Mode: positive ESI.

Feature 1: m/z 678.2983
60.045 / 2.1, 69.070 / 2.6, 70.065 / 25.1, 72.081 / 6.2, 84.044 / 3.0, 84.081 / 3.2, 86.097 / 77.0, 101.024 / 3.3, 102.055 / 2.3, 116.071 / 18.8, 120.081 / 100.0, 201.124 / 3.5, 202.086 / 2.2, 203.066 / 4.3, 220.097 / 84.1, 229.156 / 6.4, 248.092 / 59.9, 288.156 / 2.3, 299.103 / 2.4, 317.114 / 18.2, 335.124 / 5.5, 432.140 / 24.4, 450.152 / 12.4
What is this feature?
Ion formula probably C29H45N5NaO12+. This ion alone may not settle the call. (p = 0.51). Elutes at 216 s.
Fragment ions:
m/z 450.152 C20H24N3O9+
m/z 432.140 C20H22N3O8+
m/z 335.124 C16H19N2O6+
m/z 317.114 C16H17N2O5+
m/z 248.092 C13H14NO4+
m/z 220.097 C12H14NO3+
m/z 203.066 C7H11N2O5+
m/z 120.081 C8H10N+
m/z 116.071 C5H10NO2+
m/z 86.097 C5H12N+
m/z 72.081 C4H10N+
m/z 70.065 C4H8N+

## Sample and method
Source given for the study: Bacteria
Instrument: Q Exactive
Study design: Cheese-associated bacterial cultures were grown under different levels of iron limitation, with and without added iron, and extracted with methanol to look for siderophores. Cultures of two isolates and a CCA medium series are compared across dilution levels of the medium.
Run details: strain: JB182
Project: Cheese culture extracts 20190516
